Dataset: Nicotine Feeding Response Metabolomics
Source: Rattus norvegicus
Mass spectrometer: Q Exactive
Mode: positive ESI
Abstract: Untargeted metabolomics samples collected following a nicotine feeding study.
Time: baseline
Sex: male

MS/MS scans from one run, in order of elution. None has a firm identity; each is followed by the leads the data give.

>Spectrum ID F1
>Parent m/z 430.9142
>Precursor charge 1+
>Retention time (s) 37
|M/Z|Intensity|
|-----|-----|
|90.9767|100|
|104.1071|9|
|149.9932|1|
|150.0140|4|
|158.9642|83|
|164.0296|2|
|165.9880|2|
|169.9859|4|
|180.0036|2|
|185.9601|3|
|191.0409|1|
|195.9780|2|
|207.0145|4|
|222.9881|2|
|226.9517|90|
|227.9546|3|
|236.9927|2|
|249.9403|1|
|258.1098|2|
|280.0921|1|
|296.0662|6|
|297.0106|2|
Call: Likely salt cluster ion: C6H6O12Na7+. Estimated probability 0.84.

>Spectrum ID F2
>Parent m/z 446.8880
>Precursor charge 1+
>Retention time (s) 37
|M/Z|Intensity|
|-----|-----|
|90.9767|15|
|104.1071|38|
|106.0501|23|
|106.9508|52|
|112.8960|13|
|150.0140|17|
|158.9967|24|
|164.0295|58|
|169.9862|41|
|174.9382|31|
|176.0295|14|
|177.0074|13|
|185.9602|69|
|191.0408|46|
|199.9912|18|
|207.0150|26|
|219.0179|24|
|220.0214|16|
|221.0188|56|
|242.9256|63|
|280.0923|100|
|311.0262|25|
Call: Reads as inorganic or metal-containing ion. This scan alone may not settle the call. Estimated probability 0.78.

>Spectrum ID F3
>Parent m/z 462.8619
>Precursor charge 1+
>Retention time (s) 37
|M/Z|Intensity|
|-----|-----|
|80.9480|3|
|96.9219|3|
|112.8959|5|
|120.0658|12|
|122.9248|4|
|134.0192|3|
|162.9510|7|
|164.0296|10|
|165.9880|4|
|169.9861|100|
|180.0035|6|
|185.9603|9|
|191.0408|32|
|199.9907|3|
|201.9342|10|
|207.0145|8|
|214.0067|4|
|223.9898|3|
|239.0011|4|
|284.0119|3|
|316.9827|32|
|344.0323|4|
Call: Reads as inorganic or metal-containing ion. This scan alone may not settle the call. Estimated probability 0.78.

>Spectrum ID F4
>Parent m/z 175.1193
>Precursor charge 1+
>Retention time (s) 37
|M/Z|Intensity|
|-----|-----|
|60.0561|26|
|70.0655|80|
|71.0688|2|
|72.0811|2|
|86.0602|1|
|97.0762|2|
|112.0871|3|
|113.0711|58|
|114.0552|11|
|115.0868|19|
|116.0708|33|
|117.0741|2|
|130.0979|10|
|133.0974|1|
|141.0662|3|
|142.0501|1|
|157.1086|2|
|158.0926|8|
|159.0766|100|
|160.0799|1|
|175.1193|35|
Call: [M+H]+ of C6H14N4O2, probably Arginine, NC(N)=NCCCC(N)C(=O)O. Likely class: Carboxylic acids and derivatives. Estimated probability 0.88.
Chance of each structure for C6H14N4O2 [M+H]+: Arginine, NC(N)=NCCCC(N)C(=O)O: 0.88; not listed: 0.12
Assigned peaks: 70.0655 C4H8N+; 113.0711 C5H9N2O+ loss of CH6N2O; 114.0552 C5H8NO2+ loss of CH7N3; 115.0868 C5H11N2O+ loss of CH4N2O; 116.0708 C5H10NO2+ loss of CH5N3; 130.0979 C5H12N3O+ loss of CH3NO; 158.0926 C6H12N3O2+ loss of NH3; 175.1193 C6H15N4O2+ (precursor)

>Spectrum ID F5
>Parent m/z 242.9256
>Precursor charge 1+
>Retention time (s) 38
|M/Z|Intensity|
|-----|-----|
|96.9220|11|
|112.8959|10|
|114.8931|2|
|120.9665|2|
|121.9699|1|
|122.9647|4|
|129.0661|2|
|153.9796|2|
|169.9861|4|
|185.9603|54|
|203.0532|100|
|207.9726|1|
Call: Reads as inorganic or metal-containing ion. This scan alone may not settle the call. Estimated probability 0.78.

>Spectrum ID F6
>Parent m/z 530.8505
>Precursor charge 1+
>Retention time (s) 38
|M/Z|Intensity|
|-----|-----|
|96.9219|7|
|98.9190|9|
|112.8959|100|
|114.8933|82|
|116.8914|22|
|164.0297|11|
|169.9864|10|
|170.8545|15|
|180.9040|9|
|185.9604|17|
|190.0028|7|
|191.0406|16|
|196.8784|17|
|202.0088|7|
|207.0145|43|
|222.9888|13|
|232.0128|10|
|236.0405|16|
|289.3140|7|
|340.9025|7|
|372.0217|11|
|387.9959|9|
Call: Reads as inorganic or metal-containing ion. Estimated probability 0.80.

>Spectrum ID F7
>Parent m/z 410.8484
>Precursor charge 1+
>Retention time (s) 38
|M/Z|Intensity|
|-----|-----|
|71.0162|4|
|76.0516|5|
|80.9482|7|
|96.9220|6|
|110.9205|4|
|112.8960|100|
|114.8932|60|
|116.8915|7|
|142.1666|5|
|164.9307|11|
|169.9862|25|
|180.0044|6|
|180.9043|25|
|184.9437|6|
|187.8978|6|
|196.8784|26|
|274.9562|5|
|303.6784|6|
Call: Reads as inorganic or metal-containing ion. Estimated probability 0.80.

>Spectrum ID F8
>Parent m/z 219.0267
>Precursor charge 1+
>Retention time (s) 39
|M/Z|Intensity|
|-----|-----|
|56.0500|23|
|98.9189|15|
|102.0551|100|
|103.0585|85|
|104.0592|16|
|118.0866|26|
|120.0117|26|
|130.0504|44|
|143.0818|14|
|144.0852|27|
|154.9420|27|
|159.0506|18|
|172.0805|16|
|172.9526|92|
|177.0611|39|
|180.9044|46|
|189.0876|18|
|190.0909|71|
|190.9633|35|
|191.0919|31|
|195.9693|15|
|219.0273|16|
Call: Reads as inorganic or metal-containing ion. This scan alone may not settle the call. Estimated probability 0.78.

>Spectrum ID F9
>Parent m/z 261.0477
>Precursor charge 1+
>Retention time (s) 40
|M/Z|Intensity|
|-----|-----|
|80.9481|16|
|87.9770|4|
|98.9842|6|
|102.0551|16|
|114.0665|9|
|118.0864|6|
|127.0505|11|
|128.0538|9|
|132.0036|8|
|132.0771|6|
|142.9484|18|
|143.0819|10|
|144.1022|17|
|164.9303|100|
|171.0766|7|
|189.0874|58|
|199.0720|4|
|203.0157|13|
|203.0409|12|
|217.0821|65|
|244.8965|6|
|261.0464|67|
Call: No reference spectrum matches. No confident formula. Fragments with one fitting formula: 127.0505 C5H7N2O2+, 102.0551 C4H8NO2+.

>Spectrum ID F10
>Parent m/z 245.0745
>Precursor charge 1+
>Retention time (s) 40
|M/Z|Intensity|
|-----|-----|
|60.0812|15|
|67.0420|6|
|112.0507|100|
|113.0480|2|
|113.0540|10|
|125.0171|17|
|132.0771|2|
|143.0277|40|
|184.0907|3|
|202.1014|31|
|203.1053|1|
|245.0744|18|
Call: Composition C7H14N2NaO6+; not identified further. Another ion of the same compound would help confirm this.

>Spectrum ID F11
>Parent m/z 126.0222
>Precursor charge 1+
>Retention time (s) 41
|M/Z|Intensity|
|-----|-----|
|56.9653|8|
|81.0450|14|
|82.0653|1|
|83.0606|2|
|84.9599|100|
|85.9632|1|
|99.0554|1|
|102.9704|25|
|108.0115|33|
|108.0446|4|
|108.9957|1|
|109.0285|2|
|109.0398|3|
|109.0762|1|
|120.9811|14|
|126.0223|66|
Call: Composition C2H8NO3S+; not identified further.

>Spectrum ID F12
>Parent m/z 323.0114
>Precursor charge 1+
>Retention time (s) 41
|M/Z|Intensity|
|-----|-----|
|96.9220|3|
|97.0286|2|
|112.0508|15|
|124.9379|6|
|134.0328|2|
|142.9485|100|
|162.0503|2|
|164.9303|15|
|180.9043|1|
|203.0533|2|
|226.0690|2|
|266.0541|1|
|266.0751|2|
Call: Reads as inorganic or metal-containing ion. Estimated probability 0.80.

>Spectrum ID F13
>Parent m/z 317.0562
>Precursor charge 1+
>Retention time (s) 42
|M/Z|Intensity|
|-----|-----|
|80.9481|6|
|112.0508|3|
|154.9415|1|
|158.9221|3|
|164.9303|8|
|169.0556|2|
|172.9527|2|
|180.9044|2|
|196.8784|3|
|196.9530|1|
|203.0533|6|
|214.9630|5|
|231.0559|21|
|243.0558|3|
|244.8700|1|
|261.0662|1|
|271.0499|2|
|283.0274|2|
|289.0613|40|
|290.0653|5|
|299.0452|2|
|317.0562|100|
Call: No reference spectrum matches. No confident formula. Mass differences fit CO to 289.0613, C3H2O3 to 231.0559. Fragments with one fitting formula: 112.0508 C4H6N3O+.

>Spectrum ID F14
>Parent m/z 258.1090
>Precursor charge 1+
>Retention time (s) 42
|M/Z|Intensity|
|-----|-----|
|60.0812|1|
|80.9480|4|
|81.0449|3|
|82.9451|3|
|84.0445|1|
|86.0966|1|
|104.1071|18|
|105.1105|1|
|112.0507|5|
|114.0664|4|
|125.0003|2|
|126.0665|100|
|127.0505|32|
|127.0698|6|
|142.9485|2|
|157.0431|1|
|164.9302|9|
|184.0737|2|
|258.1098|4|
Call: Best ion formula, uncertain: C10H16N3O5+. Estimated probability 0.53.
Chance of each structure for C10H15N3O5 [M+H]+: 5-Methylcytidine, Cc1cn(C2OC(CO)C(O)C2O)c(=O)nc1N: 0.30; Cc1c(C(N)=O)ncn1C1OC(CO)C(O)C1O: 0.04; not listed: 0.66
Assigned peaks: 112.0507 C4H6N3O+; 126.0665 C5H8N3O+; 127.0505 C5H7N2O2+; 258.1098 C10H16N3O5+ (precursor)

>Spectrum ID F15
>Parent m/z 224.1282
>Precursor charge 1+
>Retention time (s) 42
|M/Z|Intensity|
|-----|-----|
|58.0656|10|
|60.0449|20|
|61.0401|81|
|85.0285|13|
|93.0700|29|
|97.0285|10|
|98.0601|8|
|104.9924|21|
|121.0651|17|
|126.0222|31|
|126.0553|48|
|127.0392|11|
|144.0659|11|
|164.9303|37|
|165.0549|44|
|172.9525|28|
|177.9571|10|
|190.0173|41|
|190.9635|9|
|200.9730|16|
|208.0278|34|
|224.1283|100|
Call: Best ion formula, uncertain: C12H18NO3+.

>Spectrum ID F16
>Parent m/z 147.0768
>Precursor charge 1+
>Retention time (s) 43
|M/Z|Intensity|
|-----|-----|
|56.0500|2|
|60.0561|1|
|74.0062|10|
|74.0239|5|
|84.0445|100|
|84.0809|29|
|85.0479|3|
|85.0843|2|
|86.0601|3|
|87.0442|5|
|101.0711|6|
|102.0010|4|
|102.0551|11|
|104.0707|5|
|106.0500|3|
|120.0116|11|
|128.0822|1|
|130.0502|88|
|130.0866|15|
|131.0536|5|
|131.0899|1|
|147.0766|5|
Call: [M+H]+ of C5H10N2O3, probably Glutamine, NC(=O)CCC(N)C(=O)O. Likely class: Carboxylic acids and derivatives. Estimated probability 0.89.
Chance of each structure for C5H10N2O3 [M+H]+: Glutamine, NC(=O)CCC(N)C(=O)O: 0.89; not listed: 0.11
Assigned peaks: 74.0239 C2H4NO2+ loss of C3H7NO; 84.0445 C4H6NO+ loss of CH5NO2; 87.0442 C4H7O2+ loss of CH4N2O; 101.0711 C4H9N2O+ loss of CH2O2; 102.0551 C4H8NO2+ loss of CH3NO; 104.0707 C4H10NO2+ loss of HNCO; 130.0502 C5H8NO3+ loss of NH3; 147.0766 C5H11N2O3+ (precursor)

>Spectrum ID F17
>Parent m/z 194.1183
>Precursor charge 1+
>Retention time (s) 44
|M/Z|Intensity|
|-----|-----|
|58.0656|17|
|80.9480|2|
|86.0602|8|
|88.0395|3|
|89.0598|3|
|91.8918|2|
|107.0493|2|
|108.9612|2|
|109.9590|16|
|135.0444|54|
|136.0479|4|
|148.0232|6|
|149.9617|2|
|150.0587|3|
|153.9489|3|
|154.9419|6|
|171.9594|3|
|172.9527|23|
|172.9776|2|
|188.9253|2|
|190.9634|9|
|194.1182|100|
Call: Best ion formula, uncertain: C11H16NO2+. Estimated probability 0.88.
Chance of each structure for C11H16NO2 [M]+: (4-carboxyphenyl)methyl-trimethylazanium, C[N+](C)(C)Cc1ccc(C(=O)O)cc1: 0.26; (3-carboxyphenyl)methyl-trimethylazanium, C[N+](C)(C)Cc1cccc(C(=O)O)c1: 0.03; not listed: 0.71
Assigned peaks: 58.0656 C3H8N+; 86.0602 C4H8NO+; 88.0395 C3H6NO2+; 135.0444 C8H7O2+ loss of C3H9N; 194.1182 C11H16NO2+ (precursor)

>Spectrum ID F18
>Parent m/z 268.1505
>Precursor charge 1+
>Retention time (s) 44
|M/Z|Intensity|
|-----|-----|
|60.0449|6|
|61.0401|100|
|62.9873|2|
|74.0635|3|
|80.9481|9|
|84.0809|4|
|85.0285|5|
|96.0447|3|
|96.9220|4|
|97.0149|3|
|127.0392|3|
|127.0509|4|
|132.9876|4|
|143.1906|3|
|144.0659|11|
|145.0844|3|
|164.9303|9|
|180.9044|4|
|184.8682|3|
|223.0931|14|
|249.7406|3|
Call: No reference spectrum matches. Tentative formulas, best first: C9H22N3O6+ 0.31. Mass differences fit C2H7N to 223.0931. Fragments with one fitting formula: 144.0659 C6H10NO3+, 85.0285 C4H5O2+, 60.0449 C2H6NO+.

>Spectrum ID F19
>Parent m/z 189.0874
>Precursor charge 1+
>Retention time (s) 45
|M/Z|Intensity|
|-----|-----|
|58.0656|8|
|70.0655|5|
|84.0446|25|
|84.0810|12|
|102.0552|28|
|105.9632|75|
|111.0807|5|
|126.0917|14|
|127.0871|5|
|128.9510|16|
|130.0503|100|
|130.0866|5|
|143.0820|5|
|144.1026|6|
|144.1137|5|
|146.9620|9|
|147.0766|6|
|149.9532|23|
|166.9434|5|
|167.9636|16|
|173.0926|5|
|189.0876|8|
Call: C7H13N2O4+; most likely C7H12N2O4 as [M+H]+. No structure assigned. Likely class: Carboxylic acids and derivatives. Estimated probability 0.78.
Chance of each structure for C7H12N2O4 [M+H]+: Aceglutamide, CC(=O)NC(CCC(N)=O)C(=O)O: 0.28; not listed: 0.72
Assigned peaks: 58.0656 C3H8N+; 70.0655 C4H8N+; 84.0446 C4H6NO+; 84.0810 C5H10N+; 102.0552 C4H8NO2+ loss of C3H5NO2; 127.0871 C6H11N2O+ loss of CH2O3; 130.0503 C5H8NO3+ loss of C2H5NO; 130.0866 C6H12NO2+ loss of CHNO2; 143.0820 C6H11N2O2+ loss of CH2O2; 147.0766 C5H11N2O3+ loss of C2H2O; 189.0876 C7H13N2O4+ (precursor)

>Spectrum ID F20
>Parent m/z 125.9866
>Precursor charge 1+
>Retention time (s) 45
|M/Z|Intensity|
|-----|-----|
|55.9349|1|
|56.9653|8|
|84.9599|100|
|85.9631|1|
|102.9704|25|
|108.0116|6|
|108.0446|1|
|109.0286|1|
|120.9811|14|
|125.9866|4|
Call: Likely calcium adduct ion: CaC3H4NO2+. Estimated probability 0.65.

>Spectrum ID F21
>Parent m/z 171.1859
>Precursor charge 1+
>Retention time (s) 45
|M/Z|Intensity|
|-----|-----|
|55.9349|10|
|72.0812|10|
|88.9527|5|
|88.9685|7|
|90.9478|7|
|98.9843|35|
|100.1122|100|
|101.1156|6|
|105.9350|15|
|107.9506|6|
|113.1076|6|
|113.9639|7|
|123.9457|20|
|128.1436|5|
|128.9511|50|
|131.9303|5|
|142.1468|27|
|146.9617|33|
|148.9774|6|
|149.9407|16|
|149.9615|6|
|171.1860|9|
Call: C10H23N2+; most likely C10H22N2 as [M+H]+. No structure assigned. Much of the strong signal is not assigned to this ion.

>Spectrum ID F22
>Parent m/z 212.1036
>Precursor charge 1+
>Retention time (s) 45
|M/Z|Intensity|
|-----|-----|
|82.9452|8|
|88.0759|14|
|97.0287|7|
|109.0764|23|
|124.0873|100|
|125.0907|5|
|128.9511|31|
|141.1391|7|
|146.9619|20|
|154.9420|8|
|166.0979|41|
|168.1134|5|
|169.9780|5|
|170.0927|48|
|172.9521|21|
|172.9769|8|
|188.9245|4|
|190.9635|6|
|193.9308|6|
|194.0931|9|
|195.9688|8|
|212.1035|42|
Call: [M+H]+ of C9H13N3O3; best candidate, uncertain: N-Acetyl-3-methylhistidine, CC(=O)NC(Cc1cncn1C)C(=O)O. Likely class: Carboxylic acids and derivatives. Estimated probability 0.53.
Chance of each structure for C9H13N3O3 [M+H]+: N-Acetyl-3-methylhistidine, CC(=O)NC(Cc1cncn1C)C(=O)O: 0.53; N-Acetyl-1-methyl-histidine, CC(=O)NC(Cc1cn(C)cn1)C(=O)O: 0.13; not listed: 0.34
Assigned peaks: 88.0759 C4H10NO+; 97.0287 C5H5O2+; 109.0764 C6H9N2+; 124.0873 C6H10N3+ loss of C3H4O3; 166.0979 C8H12N3O+ loss of CH2O2; 168.1134 C8H14N3O+ loss of CO2; 170.0927 C7H12N3O2+ loss of C2H2O; 194.0931 C9H12N3O2+ loss of H2O; 212.1035 C9H14N3O3+ (precursor)
